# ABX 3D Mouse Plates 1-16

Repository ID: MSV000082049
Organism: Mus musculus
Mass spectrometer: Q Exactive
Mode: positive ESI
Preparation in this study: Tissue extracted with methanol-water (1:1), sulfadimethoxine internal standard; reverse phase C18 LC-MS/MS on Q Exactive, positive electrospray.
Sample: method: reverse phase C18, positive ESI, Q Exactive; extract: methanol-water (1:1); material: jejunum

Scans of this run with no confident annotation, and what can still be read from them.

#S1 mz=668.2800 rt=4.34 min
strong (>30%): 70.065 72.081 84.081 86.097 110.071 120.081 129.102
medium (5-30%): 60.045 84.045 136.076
By mass alone: 136.076 C8H10NO+, 129.102 C6H13N2O+, 120.081 C8H10N+, 110.071 C5H8N3+, 86.097 C5H12N+, 84.081 C5H10N+, 72.081 C4H10N+, 70.065 C4H8N+. Possible markers: 136.076 (tyrosine immonium), 120.081 (phenylalanine immonium), 110.071 (histidine immonium). Formula: undetermined. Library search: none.

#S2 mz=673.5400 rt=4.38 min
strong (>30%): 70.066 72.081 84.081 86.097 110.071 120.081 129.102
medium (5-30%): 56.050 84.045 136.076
By mass alone: 136.076 C8H10NO+, 129.102 C6H13N2O+, 120.081 C8H10N+, 110.071 C5H8N3+, 86.097 C5H12N+, 84.081 C5H10N+, 72.081 C4H10N+, 70.066 C4H8N+. Possible markers: 136.076 (tyrosine immonium), 120.081 (phenylalanine immonium), 110.071 (histidine immonium). Formula: undetermined. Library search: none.

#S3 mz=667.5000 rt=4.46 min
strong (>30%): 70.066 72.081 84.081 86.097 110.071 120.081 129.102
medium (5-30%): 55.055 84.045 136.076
By mass alone: 129.102 C6H13N2O+, 120.081 C8H10N+, 110.071 C5H8N3+, 86.097 C5H12N+, 84.081 C5H10N+, 84.045 C4H6NO+, 72.081 C4H10N+, 70.066 C4H8N+. Possible markers: 120.081 (phenylalanine immonium), 110.071 (histidine immonium), 86.097 (leucine or isoleucine immonium). Ranked ion formulas (unconfirmed): C36H67N4O7+ (score 0.08, explains 97%). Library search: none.

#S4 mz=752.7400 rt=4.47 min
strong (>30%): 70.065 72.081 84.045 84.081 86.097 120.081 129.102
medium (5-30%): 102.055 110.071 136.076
By mass alone: 129.102 C6H13N2O+, 120.081 C8H10N+, 110.071 C5H8N3+, 86.097 C5H12N+, 84.081 C5H10N+, 84.045 C4H6NO+, 72.081 C4H10N+, 70.065 C4H8N+. Possible markers: 120.081 (phenylalanine immonium), 110.071 (histidine immonium), 86.097 (leucine or isoleucine immonium). Formula: undetermined. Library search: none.

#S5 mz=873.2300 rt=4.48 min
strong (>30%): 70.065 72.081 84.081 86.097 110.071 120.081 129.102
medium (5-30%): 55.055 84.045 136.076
By mass alone: 129.102 C6H13N2O+, 120.081 C8H10N+, 110.071 C5H8N3+, 86.097 C5H12N+, 84.081 C5H10N+, 84.045 C4H6NO+, 72.081 C4H10N+, 70.065 C4H8N+. Possible markers: 120.081 (phenylalanine immonium), 110.071 (histidine immonium), 86.097 (leucine or isoleucine immonium). Formula: undetermined. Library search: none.

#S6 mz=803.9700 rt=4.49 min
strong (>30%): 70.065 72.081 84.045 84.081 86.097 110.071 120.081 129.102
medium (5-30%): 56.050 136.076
By mass alone: 129.102 C6H13N2O+, 120.081 C8H10N+, 110.071 C5H8N3+, 86.097 C5H12N+, 84.081 C5H10N+, 84.045 C4H6NO+, 72.081 C4H10N+, 70.065 C4H8N+. Possible markers: 120.081 (phenylalanine immonium), 110.071 (histidine immonium), 86.097 (leucine or isoleucine immonium). Formula: undetermined. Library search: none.

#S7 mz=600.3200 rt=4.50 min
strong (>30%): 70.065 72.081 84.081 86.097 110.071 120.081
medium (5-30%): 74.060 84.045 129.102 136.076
By mass alone: 136.076 C8H10NO+, 129.102 C6H13N2O+, 120.081 C8H10N+, 110.071 C5H8N3+, 86.097 C5H12N+, 84.081 C5H10N+, 72.081 C4H10N+, 70.065 C4H8N+. Possible markers: 136.076 (tyrosine immonium), 120.081 (phenylalanine immonium), 110.071 (histidine immonium). Formula: undetermined. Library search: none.

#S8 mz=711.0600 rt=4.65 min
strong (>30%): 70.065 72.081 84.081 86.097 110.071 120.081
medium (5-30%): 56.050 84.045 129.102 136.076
By mass alone: 129.102 C6H13N2O+, 120.081 C8H10N+, 110.071 C5H8N3+, 86.097 C5H12N+, 84.081 C5H10N+, 84.045 C4H6NO+, 72.081 C4H10N+, 70.065 C4H8N+. Possible markers: 120.081 (phenylalanine immonium), 110.071 (histidine immonium), 86.097 (leucine or isoleucine immonium). Formula: undetermined. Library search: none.

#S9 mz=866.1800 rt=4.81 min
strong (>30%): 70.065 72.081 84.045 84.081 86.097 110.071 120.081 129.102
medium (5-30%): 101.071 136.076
By mass alone: 129.102 C6H13N2O+, 120.081 C8H10N+, 110.071 C5H8N3+, 86.097 C5H12N+, 84.081 C5H10N+, 84.045 C4H6NO+, 72.081 C4H10N+, 70.065 C4H8N+. Possible markers: 120.081 (phenylalanine immonium), 110.071 (histidine immonium), 86.097 (leucine or isoleucine immonium). Formula: undetermined. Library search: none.

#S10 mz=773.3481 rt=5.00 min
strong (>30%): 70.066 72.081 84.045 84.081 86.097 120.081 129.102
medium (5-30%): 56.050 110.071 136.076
By mass alone: 129.102 C6H13N2O+, 120.081 C8H10N+, 110.071 C5H8N3+, 86.097 C5H12N+, 84.081 C5H10N+, 84.045 C4H6NO+, 72.081 C4H10N+, 70.066 C4H8N+. Possible markers: 120.081 (phenylalanine immonium), 110.071 (histidine immonium), 86.097 (leucine or isoleucine immonium). Formula: undetermined. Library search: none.

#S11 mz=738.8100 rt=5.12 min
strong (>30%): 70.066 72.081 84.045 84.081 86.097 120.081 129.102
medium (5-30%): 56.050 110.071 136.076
By mass alone: 129.102 C6H13N2O+, 120.081 C8H10N+, 110.071 C5H8N3+, 86.097 C5H12N+, 84.081 C5H10N+, 84.045 C4H6NO+, 72.081 C4H10N+, 70.066 C4H8N+. Possible markers: 120.081 (phenylalanine immonium), 110.071 (histidine immonium), 86.097 (leucine or isoleucine immonium). Formula: undetermined. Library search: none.

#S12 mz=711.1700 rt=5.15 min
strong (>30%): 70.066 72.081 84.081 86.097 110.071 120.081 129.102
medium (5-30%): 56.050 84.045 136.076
By mass alone: 129.102 C6H13N2O+, 120.081 C8H10N+, 110.071 C5H8N3+, 86.097 C5H12N+, 84.081 C5H10N+, 84.045 C4H6NO+, 72.081 C4H10N+, 70.066 C4H8N+. Possible markers: 120.081 (phenylalanine immonium), 110.071 (histidine immonium), 86.097 (leucine or isoleucine immonium). Ranked ion formulas (unconfirmed): C21H35N4O23+ (score 0.12, explains 94%). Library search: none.

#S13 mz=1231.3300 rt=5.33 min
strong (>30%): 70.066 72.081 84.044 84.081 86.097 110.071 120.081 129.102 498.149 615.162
By mass alone: 120.081 C8H10N+, 110.071 C5H8N3+, 86.097 C5H12N+, 84.081 C5H10N+, 84.044 C4H6NO+, 72.081 C4H10N+, 70.066 C4H8N+. Possible markers: 120.081 (phenylalanine immonium), 110.071 (histidine immonium), 86.097 (leucine or isoleucine immonium). Formula: undetermined. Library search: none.

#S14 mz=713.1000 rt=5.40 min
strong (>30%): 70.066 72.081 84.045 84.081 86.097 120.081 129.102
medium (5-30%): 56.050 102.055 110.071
By mass alone: 129.102 C6H13N2O+, 120.081 C8H10N+, 110.071 C5H8N3+, 86.097 C5H12N+, 84.081 C5H10N+, 84.045 C4H6NO+, 72.081 C4H10N+, 70.066 C4H8N+. Possible markers: 120.081 (phenylalanine immonium), 110.071 (histidine immonium), 86.097 (leucine or isoleucine immonium). Formula: undetermined. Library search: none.

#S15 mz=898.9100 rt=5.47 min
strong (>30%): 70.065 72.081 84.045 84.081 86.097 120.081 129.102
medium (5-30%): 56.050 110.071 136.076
By mass alone: 136.076 C8H10NO+, 129.102 C6H13N2O+, 120.081 C8H10N+, 86.097 C5H12N+, 84.081 C5H10N+, 84.045 C4H6NO+, 72.081 C4H10N+, 70.065 C4H8N+. Possible markers: 136.076 (tyrosine immonium), 120.081 (phenylalanine immonium), 86.097 (leucine or isoleucine immonium). Formula: undetermined. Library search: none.

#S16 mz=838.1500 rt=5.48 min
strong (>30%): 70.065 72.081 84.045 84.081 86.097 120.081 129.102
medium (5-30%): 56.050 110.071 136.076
By mass alone: 136.076 C8H10NO+, 129.102 C6H13N2O+, 120.081 C8H10N+, 86.097 C5H12N+, 84.081 C5H10N+, 84.045 C4H6NO+, 72.081 C4H10N+, 70.065 C4H8N+. Possible markers: 136.076 (tyrosine immonium), 120.081 (phenylalanine immonium), 86.097 (leucine or isoleucine immonium). Formula: undetermined. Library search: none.

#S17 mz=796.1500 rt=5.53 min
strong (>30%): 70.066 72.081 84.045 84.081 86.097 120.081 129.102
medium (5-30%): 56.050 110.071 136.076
By mass alone: 136.076 C8H10NO+, 129.102 C6H13N2O+, 120.081 C8H10N+, 86.097 C5H12N+, 84.081 C5H10N+, 84.045 C4H6NO+, 72.081 C4H10N+, 70.066 C4H8N+. Possible markers: 136.076 (tyrosine immonium), 120.081 (phenylalanine immonium), 86.097 (leucine or isoleucine immonium). Formula: undetermined. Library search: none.

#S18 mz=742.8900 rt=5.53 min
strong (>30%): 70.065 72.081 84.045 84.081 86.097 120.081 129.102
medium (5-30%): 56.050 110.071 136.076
By mass alone: 129.102 C6H13N2O+, 120.081 C8H10N+, 110.071 C5H8N3+, 86.097 C5H12N+, 84.081 C5H10N+, 84.045 C4H6NO+, 72.081 C4H10N+, 70.065 C4H8N+. Possible markers: 120.081 (phenylalanine immonium), 110.071 (histidine immonium), 86.097 (leucine or isoleucine immonium). Formula: undetermined. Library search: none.

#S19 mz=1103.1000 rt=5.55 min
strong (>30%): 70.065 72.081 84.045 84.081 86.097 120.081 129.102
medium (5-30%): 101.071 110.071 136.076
By mass alone: 129.102 C6H13N2O+, 120.081 C8H10N+, 110.071 C5H8N3+, 86.097 C5H12N+, 84.081 C5H10N+, 84.045 C4H6NO+, 72.081 C4H10N+, 70.065 C4H8N+. Possible markers: 120.081 (phenylalanine immonium), 110.071 (histidine immonium), 86.097 (leucine or isoleucine immonium). Formula: undetermined. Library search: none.

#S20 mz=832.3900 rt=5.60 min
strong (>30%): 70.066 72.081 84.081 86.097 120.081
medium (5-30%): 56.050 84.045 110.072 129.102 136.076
By mass alone: 129.102 C6H13N2O+, 120.081 C8H10N+, 110.072 C5H8N3+, 86.097 C5H12N+, 84.081 C5H10N+, 84.045 C4H6NO+, 72.081 C4H10N+, 70.066 C4H8N+. Possible markers: 120.081 (phenylalanine immonium), 110.072 (histidine immonium), 86.097 (leucine or isoleucine immonium). Formula: undetermined. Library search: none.

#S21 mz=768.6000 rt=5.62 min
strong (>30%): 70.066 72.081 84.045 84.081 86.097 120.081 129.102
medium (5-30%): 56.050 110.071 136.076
By mass alone: 129.102 C6H13N2O+, 120.081 C8H10N+, 110.071 C5H8N3+, 86.097 C5H12N+, 84.081 C5H10N+, 84.045 C4H6NO+, 72.081 C4H10N+, 70.066 C4H8N+. Possible markers: 120.081 (phenylalanine immonium), 110.071 (histidine immonium), 86.097 (leucine or isoleucine immonium). Formula: undetermined. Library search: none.

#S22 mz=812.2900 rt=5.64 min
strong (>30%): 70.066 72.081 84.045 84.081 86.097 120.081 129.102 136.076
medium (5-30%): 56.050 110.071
By mass alone: 136.076 C8H10NO+, 129.102 C6H13N2O+, 120.081 C8H10N+, 86.097 C5H12N+, 84.081 C5H10N+, 84.045 C4H6NO+, 72.081 C4H10N+, 70.066 C4H8N+. Possible markers: 136.076 (tyrosine immonium), 120.081 (phenylalanine immonium), 86.097 (leucine or isoleucine immonium). Formula: undetermined. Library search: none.

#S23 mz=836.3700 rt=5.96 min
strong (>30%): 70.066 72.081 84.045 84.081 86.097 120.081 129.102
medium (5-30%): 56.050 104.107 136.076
By mass alone: 136.076 C8H10NO+, 129.102 C6H13N2O+, 120.081 C8H10N+, 86.097 C5H12N+, 84.081 C5H10N+, 84.045 C4H6NO+, 72.081 C4H10N+, 70.066 C4H8N+. Possible markers: 136.076 (tyrosine immonium), 120.081 (phenylalanine immonium), 84.081 (lysine or pipecolate immonium). Formula: undetermined. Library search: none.

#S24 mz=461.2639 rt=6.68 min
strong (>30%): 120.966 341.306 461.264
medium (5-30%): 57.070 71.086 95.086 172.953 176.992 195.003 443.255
Mass differences fit H2O to 443.255. Fragment formulas: 443.255 C21H41NaO6P+, 195.003 C3H9NaO6P+, 176.992 C3H7NaO5P+, 95.086 C7H11+, 71.086 C5H11+, 57.070 C4H9+. Composition C21H43NaO7P+; not identified further.

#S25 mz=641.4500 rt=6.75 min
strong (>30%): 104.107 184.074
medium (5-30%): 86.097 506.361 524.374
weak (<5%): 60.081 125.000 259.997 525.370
Fragment formulas: 184.074 C5H15NO4P+, 104.107 C5H14NO+, 86.097 C5H12N+. A weak lead: PC 23:0;O, C31H62NO9P, [M+NH4]+.

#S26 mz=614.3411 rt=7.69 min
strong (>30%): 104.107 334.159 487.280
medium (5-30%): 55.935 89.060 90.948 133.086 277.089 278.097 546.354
By mass alone: 133.086 C6H13O3+, 104.107 C5H14NO+, 89.060 C4H9O2+. Possible markers: 104.107 (choline), 89.060 (polyethylene glycol unit). Formula: undetermined. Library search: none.

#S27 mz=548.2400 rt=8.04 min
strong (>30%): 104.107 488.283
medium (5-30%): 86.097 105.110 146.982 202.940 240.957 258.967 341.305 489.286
By mass alone: 104.107 C5H14NO+, 86.097 C5H12N+. Possible markers: 104.107 (choline). Formula: undetermined. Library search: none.

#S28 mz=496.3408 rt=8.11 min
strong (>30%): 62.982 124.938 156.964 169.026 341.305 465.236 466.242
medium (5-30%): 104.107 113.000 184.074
Composition C24H51NO7P+; not identified further. This scan alone may not settle the call. Some main peaks are unassigned, so the spectrum may be mixed.

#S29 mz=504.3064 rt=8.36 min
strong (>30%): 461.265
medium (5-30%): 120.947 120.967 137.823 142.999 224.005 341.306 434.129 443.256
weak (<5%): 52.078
Ion formula probably C23H48NNaO7P+. Another ion of the same compound would help confirm this.

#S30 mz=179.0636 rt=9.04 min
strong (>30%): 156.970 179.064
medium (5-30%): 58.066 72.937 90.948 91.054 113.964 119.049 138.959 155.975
Likely inorganic or metal-containing ion.

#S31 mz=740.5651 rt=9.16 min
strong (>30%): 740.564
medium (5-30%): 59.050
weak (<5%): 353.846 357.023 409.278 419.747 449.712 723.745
Composition C40H79NNaO9+; not identified further. Another ion of the same compound would help confirm this.
